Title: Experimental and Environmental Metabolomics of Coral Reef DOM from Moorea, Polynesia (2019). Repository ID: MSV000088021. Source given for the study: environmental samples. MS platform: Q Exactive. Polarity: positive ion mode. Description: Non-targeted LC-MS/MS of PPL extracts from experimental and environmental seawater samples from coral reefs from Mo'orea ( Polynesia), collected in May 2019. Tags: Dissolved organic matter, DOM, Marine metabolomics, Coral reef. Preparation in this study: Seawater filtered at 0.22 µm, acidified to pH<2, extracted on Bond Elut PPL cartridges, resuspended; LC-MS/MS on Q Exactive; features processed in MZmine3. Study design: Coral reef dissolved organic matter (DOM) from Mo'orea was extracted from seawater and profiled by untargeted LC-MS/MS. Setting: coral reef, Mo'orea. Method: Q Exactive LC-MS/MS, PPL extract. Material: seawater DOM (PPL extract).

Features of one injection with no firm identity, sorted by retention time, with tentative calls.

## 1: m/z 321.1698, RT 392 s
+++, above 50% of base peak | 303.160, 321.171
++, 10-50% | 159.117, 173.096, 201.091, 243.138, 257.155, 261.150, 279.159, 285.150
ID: Likely formula C18H24O5 ([M+H]+, ion C18H25O5+).
Peaks: 321.171: precursor; 285.150: C18H21O3+ (loss of 2 H2O); 279.159: C16H23O4+ (loss of C2H2O); 261.150: C16H21O3+ (loss of C2H4O2); 257.155: C17H21O2+ (loss of CH2O2 + H2O); 243.138: C16H19O2+ (loss of C2H6O3); 201.091: C13H13O2+; 173.096: C12H13O+; 159.117: C12H15+

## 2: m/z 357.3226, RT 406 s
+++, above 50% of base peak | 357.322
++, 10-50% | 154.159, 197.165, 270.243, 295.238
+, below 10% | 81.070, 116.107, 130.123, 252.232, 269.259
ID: Fragments with one fitting formula: 154.159 C10H20N+, 130.123 C7H16NO+, 116.107 C6H14NO+, 81.070 C6H9+. Ranked ion formulas (unconfirmed): C19H41N4O2+ 0.36. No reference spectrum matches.

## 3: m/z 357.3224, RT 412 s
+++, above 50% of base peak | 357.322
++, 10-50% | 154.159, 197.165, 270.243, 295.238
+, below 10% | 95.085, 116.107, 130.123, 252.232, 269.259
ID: Fragments with one fitting formula: 154.159 C10H20N+, 130.123 C7H16NO+, 116.107 C6H14NO+, 95.085 C7H11+. Ranked ion formulas (unconfirmed): C19H41N4O2+ 0.41. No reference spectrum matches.

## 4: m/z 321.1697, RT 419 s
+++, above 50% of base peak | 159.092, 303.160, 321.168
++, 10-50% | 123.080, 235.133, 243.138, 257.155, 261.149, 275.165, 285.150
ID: Precursor loses H2O to 303.160, 2 H2O to 285.150, C2H4O2 to 261.149, CH2O2 + H2O to 257.155. Fragments with one fitting formula: 123.080 C8H11O+. Formula: undetermined. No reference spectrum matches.

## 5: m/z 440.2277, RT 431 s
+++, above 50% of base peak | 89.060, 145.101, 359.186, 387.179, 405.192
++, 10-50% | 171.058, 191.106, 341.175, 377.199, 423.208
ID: Likely formula C22H30O8 ([M+NH4]+, ion C22H34NO8+).
Peaks: 405.192: C22H29O7+ (loss of H2O + NH3); 359.186: C21H27O5+ (loss of CH7NO3); 341.175: C21H25O4+ (loss of CH9NO4); 191.106: C12H15O2+; 145.101: C11H13+; 89.060: C4H9O2+

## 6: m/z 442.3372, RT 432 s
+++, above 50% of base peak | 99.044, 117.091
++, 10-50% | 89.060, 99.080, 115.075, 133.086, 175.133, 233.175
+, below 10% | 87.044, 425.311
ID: Tentatively PPG (7), CC(O)COC(C)COC(C)COC(C)COC(C)COC(C)COC(C)CO or a related isomer (C21H44O8, [M+NH4]+).
Peaks: 425.311: C21H45O8+ (loss of NH3); 233.175: C12H25O4+; 175.133: C9H19O3+; 133.086: C6H13O3+; 117.091: C6H13O2+; 115.075: C6H11O2+; 99.080: C6H11O+; 99.044: C5H7O2+; 89.060: C4H9O2+; 87.044: C4H7O2+

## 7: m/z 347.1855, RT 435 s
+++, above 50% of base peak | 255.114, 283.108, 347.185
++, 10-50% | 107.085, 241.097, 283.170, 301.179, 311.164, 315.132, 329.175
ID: Ion formula C20H27O5+; adduct and structure open.
Peaks: 347.185: precursor; 329.175: C20H25O4+ (loss of H2O); 311.164: C20H23O3+ (loss of 2 H2O); 283.170: C19H23O2+ (loss of CH2O2 + H2O); 107.085: C8H11+

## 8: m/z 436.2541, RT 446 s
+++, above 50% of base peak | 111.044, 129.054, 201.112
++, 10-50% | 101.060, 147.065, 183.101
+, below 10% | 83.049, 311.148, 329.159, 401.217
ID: Tentatively (AA-BD)2 linear, O=C(O)CCCCC(=O)OCCCCOC(=O)CCCCC(=O)OCCCCO (C20H34O9, [M+NH4]+).
Peaks: 201.112: C10H17O4+; 183.101: C10H15O3+; 147.065: C6H11O4+; 129.054: C6H9O3+; 111.044: C6H7O2+; 101.060: C5H9O2+; 83.049: C5H7O+
Chance of each structure for C20H34O9 [M+NH4]+: (AA-BD)2 linear, O=C(O)CCCCC(=O)OCCCCOC(=O)CCCCC(=O)OCCCCO 0.63; none of these 0.37

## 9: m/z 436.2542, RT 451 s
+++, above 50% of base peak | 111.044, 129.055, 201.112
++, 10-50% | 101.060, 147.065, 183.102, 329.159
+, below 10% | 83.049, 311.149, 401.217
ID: Tentatively (AA-BD)2 linear, O=C(O)CCCCC(=O)OCCCCOC(=O)CCCCC(=O)OCCCCO (C20H34O9, [M+NH4]+). Likely class: Hydroxy acids and derivatives.
Peaks: 401.217: C20H33O8+ (loss of H2O + NH3); 201.112: C10H17O4+; 183.102: C10H15O3+; 147.065: C6H11O4+; 129.055: C6H9O3+; 111.044: C6H7O2+; 101.060: C5H9O2+; 83.049: C5H7O+
Chance of each structure for C20H34O9 [M+NH4]+: (AA-BD)2 linear, O=C(O)CCCCC(=O)OCCCCOC(=O)CCCCC(=O)OCCCCO 0.63; none of these 0.37

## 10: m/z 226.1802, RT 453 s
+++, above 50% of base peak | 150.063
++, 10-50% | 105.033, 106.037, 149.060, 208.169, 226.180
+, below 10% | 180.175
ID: Ion formula C13H24NO2+; adduct and structure open. This scan alone may not settle the call. Some main peaks are unassigned, so the spectrum may be mixed.

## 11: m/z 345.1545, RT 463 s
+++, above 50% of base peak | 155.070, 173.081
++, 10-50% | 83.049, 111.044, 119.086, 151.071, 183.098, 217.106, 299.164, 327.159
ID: The ion at 173.081 would be the monomer if this is a proton-bound dimer. Fragments with one fitting formula: 173.081 C8H13O4+, 155.070 C8H11O3+, 119.086 C9H11+, 111.044 C6H7O2+, 83.049 C5H7O+. Formula: undetermined. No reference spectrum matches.

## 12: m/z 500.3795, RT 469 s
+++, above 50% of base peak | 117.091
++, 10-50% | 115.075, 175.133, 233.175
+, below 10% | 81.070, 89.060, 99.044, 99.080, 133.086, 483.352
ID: [M+NH4]+ of C24H50O9, probably PPG (8), CC(O)COC(C)COC(C)COC(C)COC(C)COC(C)COC(C)COC(C)CO. Likely class: Organooxygen compounds.
Peaks: 483.352: C24H51O9+ (loss of NH3); 233.175: C12H25O4+; 175.133: C9H19O3+; 133.086: C6H13O3+; 117.091: C6H13O2+; 115.075: C6H11O2+; 99.080: C6H11O+; 99.044: C5H7O2+; 89.060: C4H9O2+ (*COC(C)CO); 81.070: C6H9+
Chance of each structure for C24H50O9 [M+NH4]+: PPG (8), CC(O)COC(C)COC(C)COC(C)COC(C)COC(C)COC(C)COC(C)CO 0.73; OCCCOCCCOCCCOCCCOCCCOCCCOCCCOCCCO 0.05; CC(O)COC(C)COC(C)COC(C)COCC(C)OCC(C)OCC(C)OCC(C)O 0.04; none of these 0.18

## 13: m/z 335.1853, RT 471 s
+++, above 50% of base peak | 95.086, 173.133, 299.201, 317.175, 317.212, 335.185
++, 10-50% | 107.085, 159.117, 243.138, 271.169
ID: Ion formula C19H27O5+; adduct and structure open.
Peaks: 335.185: precursor; 317.175: C19H25O4+ (loss of H2O); 271.169: C18H23O2+ (loss of CH2O2 + H2O); 243.138: C16H19O2+ (loss of C3H8O3); 173.133: C13H17+; 159.117: C12H15+; 107.085: C8H11+; 95.086: C7H11+

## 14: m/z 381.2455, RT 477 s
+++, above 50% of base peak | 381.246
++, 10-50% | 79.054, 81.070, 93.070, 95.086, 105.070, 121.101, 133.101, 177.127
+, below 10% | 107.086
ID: Fragments with one fitting formula: 133.101 C10H13+, 121.101 C9H13+, 107.086 C8H11+, 105.070 C8H9+, 95.086 C7H11+, 93.070 C7H9+, 81.070 C6H9+, 79.054 C6H7+. Ranked ion formulas (unconfirmed): C22H37O3S+ 0.50. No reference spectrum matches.

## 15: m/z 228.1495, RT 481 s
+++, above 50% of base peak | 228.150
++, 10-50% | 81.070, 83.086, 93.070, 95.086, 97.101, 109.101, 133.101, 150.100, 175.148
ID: Ion formula C14H18N3+; adduct and structure open. This scan alone may not settle the call.
Peaks: 228.150: precursor; 133.101: C10H13+ (loss of C4H5N3); 109.101: C8H13+; 97.101: C7H13+; 95.086: C7H11+; 93.070: C7H9+; 83.086: C6H11+; 81.070: C6H9+

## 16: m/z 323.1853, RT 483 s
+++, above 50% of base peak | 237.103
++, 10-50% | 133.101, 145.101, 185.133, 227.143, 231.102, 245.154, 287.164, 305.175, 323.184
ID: Ion formula C18H27O5+; adduct and structure open.
Peaks: 323.184: precursor; 305.175: C18H25O4+ (loss of H2O); 287.164: C18H23O3+ (loss of 2 H2O); 245.154: C16H21O2+ (loss of C2H6O3); 227.143: C16H19O+ (loss of C2H8O4); 185.133: C14H17+; 145.101: C11H13+; 133.101: C10H13+

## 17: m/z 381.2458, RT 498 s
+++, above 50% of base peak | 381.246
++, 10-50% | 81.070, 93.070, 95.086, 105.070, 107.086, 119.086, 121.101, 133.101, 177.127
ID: Ranked ion formulas (unconfirmed): C22H37O3S+ 0.56. If C22H37O3S+: peaks explained: 177.127 C12H17O+, 133.101 C10H13+, 121.101 C9H13+, 119.086 C9H11+, 107.086 C8H11+, 105.070 C8H9+, 95.086 C7H11+, 93.070 C7H9+, 81.070 C6H9+. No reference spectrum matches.

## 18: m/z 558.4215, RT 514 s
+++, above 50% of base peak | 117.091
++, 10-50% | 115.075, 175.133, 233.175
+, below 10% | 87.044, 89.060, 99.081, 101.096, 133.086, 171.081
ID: Tentatively PPG (9), CC(O)COC(C)COC(C)COC(C)COC(C)COC(C)COC(C)COC(C)COC(C)CO (C27H56O10, [M+NH4]+). Likely class: Organooxygen compounds.
Peaks: 233.175: C12H25O4+; 175.133: C9H19O3+; 171.081: C12H11O+; 133.086: C6H13O3+; 117.091: C6H13O2+; 115.075: C6H11O2+; 99.081: C6H11O+; 89.060: C4H9O2+; 87.044: C4H7O2+
Chance of each structure for C27H56O10 [M+NH4]+: PPG (9), CC(O)COC(C)COC(C)COC(C)COC(C)COC(C)COC(C)COC(C)COC(C)CO 0.65; none of these 0.35

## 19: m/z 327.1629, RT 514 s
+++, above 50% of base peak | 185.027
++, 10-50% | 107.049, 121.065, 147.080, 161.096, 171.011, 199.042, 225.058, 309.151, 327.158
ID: Tentative composition C17H27O4S+.
Peaks: 309.151: C17H25O3S+ (loss of H2O); 225.058: C11H13O3S+; 199.042: C9H11O3S+; 185.027: C8H9O3S+; 171.011: C7H7O3S+; 161.096: C11H13O+; 147.080: C10H11O+; 121.065: C8H9O+; 107.049: C7H7O+

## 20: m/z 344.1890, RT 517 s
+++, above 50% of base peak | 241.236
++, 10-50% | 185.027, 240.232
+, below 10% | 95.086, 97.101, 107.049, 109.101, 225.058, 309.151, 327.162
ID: Ion formula C17H30NO4S+; adduct and structure open. This scan alone may not settle the call. Some main peaks are unassigned, so the spectrum may be mixed.

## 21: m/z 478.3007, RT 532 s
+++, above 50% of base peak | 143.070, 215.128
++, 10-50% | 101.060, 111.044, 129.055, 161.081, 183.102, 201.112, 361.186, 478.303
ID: Likely formula C23H40O9 ([M+NH4]+, ion C23H44NO9+).
Peaks: 478.303: precursor; 361.186: C17H29O8+; 215.128: C11H19O4+; 201.112: C10H17O4+; 183.102: C10H15O3+; 161.081: C7H13O4+; 143.070: C7H11O3+; 129.055: C6H9O3+; 111.044: C6H7O2+; 101.060: C5H9O2+

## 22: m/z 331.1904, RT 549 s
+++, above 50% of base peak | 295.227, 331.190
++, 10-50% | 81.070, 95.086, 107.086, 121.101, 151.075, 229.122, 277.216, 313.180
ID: Ion formula C20H27O4+; adduct and structure open.
Peaks: 331.190: precursor; 313.180: C20H25O3+ (loss of H2O); 229.122: C15H17O2+; 151.075: C9H11O2+; 121.101: C9H13+; 107.086: C8H11+; 95.086: C7H11+; 81.070: C6H9+

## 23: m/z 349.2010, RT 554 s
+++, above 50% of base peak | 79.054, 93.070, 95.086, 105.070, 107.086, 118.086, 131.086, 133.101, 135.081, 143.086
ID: Likely formula C20H28O5 ([M+H]+, ion C20H29O5+).
Peaks: 143.086: C11H11+; 135.081: C9H11O+; 133.101: C10H13+; 131.086: C10H11+; 107.086: C8H11+; 105.070: C8H9+; 95.086: C7H11+; 93.070: C7H9+; 79.054: C6H7+

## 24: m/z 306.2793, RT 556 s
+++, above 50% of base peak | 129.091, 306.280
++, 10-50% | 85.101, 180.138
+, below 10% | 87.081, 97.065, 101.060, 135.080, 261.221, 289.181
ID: Tentative composition C20H36NO+.

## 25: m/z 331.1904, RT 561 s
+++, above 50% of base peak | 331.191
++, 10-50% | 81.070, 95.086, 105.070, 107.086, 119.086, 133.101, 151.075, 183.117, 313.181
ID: Ion formula C20H27O4+; adduct and structure open.
Peaks: 331.191: precursor; 183.117: C14H15+; 151.075: C9H11O2+; 133.101: C10H13+; 119.086: C9H11+; 107.086: C8H11+; 105.070: C8H9+; 95.086: C7H11+; 81.070: C6H9+

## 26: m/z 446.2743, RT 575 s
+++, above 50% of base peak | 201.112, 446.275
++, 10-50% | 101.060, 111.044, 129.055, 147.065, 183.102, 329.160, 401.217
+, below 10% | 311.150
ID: Tentative composition C22H40NO8+.
Peaks: 446.275: precursor; 401.217: C20H33O8+ (loss of C2H7N); 329.160: C16H25O7+; 201.112: C10H17O4+; 183.102: C10H15O3+; 147.065: C6H11O4+; 129.055: C6H9O3+; 111.044: C6H7O2+; 101.060: C5H9O2+

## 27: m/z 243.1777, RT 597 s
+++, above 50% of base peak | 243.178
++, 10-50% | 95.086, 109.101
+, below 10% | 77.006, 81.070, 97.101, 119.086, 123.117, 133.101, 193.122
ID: Likely formula C14H26OS ([M+H]+, ion C14H27OS+). This scan alone may not settle the call.
Peaks: 243.178: precursor; 133.101: C10H13+; 123.117: C9H15+; 119.086: C9H11+; 109.101: C8H13+; 97.101: C7H13+; 95.086: C7H11+; 81.070: C6H9+; 77.006: C2H5OS+

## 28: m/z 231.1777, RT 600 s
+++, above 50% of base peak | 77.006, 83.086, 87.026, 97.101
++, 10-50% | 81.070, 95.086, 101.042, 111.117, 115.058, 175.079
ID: Ranked ion formulas (unconfirmed): C13H27OS+ 0.76. If right, neutral C13H26OS, [M+H]+. If C13H27OS+: peaks explained: 115.058 C6H11S+, 111.117 C8H15+, 101.042 C5H9S+, 97.101 C7H13+, 95.086 C7H11+, 87.026 C4H7S+, 83.086 C6H11+, 81.070 C6H9+, 77.006 C2H5OS+. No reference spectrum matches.

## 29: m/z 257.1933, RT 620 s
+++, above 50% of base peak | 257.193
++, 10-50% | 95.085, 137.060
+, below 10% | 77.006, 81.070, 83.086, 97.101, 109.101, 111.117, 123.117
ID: Likely formula C15H28OS ([M+H]+, ion C15H29OS+).
Peaks: 257.193: precursor; 123.117: C9H15+; 111.117: C8H15+; 109.101: C8H13+; 97.101: C7H13+; 95.085: C7H11+; 83.086: C6H11+; 81.070: C6H9+; 77.006: C2H5OS+

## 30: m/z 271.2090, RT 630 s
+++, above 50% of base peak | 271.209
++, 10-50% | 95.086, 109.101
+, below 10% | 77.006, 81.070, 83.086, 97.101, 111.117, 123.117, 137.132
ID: Likely formula C16H30OS ([M+H]+, ion C16H31OS+).
Peaks: 271.209: precursor; 137.132: C10H17+; 123.117: C9H15+; 111.117: C8H15+; 109.101: C8H13+; 97.101: C7H13+; 95.086: C7H11+; 83.086: C6H11+; 81.070: C6H9+; 77.006: C2H5OS+

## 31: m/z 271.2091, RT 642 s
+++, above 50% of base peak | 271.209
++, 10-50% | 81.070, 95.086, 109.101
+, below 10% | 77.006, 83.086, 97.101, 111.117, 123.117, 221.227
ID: Likely formula C16H30OS ([M+H]+, ion C16H31OS+).
Peaks: 271.209: precursor; 221.227: C16H29+ (loss of H2OS); 123.117: C9H15+; 111.117: C8H15+; 109.101: C8H13+; 97.101: C7H13+; 95.086: C7H11+; 83.086: C6H11+; 81.070: C6H9+; 77.006: C2H5OS+

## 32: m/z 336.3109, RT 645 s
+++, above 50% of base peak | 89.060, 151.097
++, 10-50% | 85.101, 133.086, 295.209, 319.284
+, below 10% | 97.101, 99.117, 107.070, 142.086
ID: Likely Triethylene Glycol Monododecyl Ether, CCCCCCCCCCCCOCCOCCOCCO or a close isomer (C18H38O4, [M+NH4]+). Likely class: Organooxygen compounds.
Peaks: 319.284: C18H39O4+ (loss of NH3); 151.097: C6H15O4+; 107.070: C4H11O3+; 85.101: C6H13+
Chance of each structure for C18H38O4 [M+NH4]+: Triethylene Glycol Monododecyl Ether, CCCCCCCCCCCCOCCOCCOCCO 0.72; 2-[2-[2-(10-methylundecoxy)ethoxy]ethoxy]ethanol, CC(C)CCCCCCCCCOCCOCCOCCO 0.06; 2-[2-[2-(3-methylundecoxy)ethoxy]ethoxy]ethanol, CCCCCCCCC(C)CCOCCOCCOCCO 0.05; 2-[2-[2-(9-methylundecoxy)ethoxy]ethoxy]ethanol, CCC(C)CCCCCCCCOCCOCCOCCO 0.04; 2-[2-[2-(5-methylundecoxy)ethoxy]ethoxy]ethanol, CCCCCCC(C)CCCCOCCOCCOCCO 0.03; none of these 0.10

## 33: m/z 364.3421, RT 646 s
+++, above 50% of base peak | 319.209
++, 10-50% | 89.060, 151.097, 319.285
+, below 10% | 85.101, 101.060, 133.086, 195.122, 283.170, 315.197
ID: Tentative composition C20H46NO4+.

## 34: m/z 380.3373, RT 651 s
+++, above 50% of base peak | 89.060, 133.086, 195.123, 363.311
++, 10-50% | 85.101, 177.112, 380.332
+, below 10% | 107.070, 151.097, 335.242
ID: Likely 3,6,9,12-Tetraoxatetracosan-1-ol, CCCCCCCCCCCCOCCOCCOCCOCCO or a close isomer (C20H42O5, [M+NH4]+).
Peaks: 363.311: C20H43O5+ (loss of NH3); 195.123: C8H19O5+; 151.097: C6H15O4+; 107.070: C4H11O3+; 85.101: C6H13+
Chance of each structure for C20H42O5 [M+NH4]+: 3,6,9,12-Tetraoxatetracosan-1-ol, CCCCCCCCCCCCOCCOCCOCCOCCO 0.83; 2-[2-[2-[2-(3-methylundecoxy)ethoxy]ethoxy]ethoxy]ethanol, CCCCCCCCC(C)CCOCCOCCOCCOCCO 0.06; none of these 0.11
